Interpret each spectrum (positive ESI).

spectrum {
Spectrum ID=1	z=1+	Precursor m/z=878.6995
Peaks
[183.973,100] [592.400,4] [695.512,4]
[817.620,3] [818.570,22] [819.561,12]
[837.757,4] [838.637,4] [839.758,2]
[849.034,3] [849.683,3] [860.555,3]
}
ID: Ion formula probably C52H97NO7P+. This scan alone may not settle the call. Some main peaks are unassigned, so the spectrum may be mixed. tR 24.2 min.

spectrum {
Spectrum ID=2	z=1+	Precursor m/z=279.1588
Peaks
[149.023,100](C8H5O3+)
}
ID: Ion C16H23O4+, likely [M+H]+ of C16H22O4; structure open. Class: Benzene and substituted derivatives. Confidence 0.79. tR 24.5 min.
Ranked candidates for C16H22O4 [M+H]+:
Dibutyl phthalate, CCCCOC(=O)c1ccccc1C(=O)OCCCC: 27%
Diisobutyl phthalate, CC(C)COC(=O)c1ccccc1C(=O)OCC(C)C: 6%
Octyl hydrogen phthalate, CCCCCCCCOC(=O)c1ccccc1C(=O)O: 6%
not listed: 61%

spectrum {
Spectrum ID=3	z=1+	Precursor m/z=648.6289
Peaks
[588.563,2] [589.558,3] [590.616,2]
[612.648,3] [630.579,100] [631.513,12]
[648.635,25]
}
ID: Ion formula C42H82NO3+; adduct and structure open. This scan alone may not settle the call. Some main peaks are unassigned, so the spectrum may be mixed. tR 24.5 min.

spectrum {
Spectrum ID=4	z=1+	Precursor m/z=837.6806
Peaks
[146.982,10](C2H5NaO4P+) [614.624,3] [632.636,2]
[654.617,100] [655.629,2] [778.609,44](C44H86NNaO6P+)
[837.683,4](C47H95N2NaO6P+ precursor)
}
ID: Probably SM 42:1;O2, C47H95N2O6P, as [M+Na]+. Confidence 0.83. tR 24.5 min.

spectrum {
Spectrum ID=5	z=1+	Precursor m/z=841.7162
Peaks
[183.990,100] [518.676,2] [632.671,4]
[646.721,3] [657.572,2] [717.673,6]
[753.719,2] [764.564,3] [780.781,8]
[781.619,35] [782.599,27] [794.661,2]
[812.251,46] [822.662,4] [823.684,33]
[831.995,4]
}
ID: Ion formula probably C49H98N2O6P+. This scan alone may not settle the call. tR 24.6 min.

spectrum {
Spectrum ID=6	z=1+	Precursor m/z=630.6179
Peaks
[250.253,11](C17H32N+) [262.253,100](C18H32N+) [264.269,9](C18H34N+)
[280.264,20](C18H34NO+) [368.389,2] [612.609,6](C42H78NO+)
[630.617,2](C42H80NO2+ precursor)
}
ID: A weak lead: Cer 42:2;O2, C42H81NO3, [M+H-H2O]+. Confidence 0.65. tR 24.6 min.

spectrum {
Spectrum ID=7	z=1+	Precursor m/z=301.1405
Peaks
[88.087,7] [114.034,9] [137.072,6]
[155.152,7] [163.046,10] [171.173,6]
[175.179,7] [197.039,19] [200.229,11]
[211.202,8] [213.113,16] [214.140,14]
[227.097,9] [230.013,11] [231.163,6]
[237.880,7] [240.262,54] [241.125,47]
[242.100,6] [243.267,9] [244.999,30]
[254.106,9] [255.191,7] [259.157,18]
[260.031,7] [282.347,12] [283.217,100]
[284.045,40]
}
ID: Ion formula C16H22NaO4+; adduct and structure open. This ion alone may not settle the call. Some main peaks are unassigned, so the spectrum may be mixed. tR 24.7 min.

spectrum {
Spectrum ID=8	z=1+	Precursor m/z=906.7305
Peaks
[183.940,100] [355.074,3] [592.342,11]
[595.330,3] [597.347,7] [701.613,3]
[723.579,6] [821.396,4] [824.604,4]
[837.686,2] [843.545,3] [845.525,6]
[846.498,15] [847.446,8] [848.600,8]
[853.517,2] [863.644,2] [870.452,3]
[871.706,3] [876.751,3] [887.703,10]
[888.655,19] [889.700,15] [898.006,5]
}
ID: Ion formula probably C54H101NO7P+. This scan alone may not settle the call. tR 24.7 min.

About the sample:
Source: Homo sapiens
Instrument: LTQ Velos ETD
Study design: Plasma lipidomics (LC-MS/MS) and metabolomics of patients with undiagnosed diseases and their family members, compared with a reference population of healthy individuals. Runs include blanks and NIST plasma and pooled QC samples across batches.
Material: blood plasma
Clinical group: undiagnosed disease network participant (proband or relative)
Method: LC-MS/MS lipidomics, positive mode
Data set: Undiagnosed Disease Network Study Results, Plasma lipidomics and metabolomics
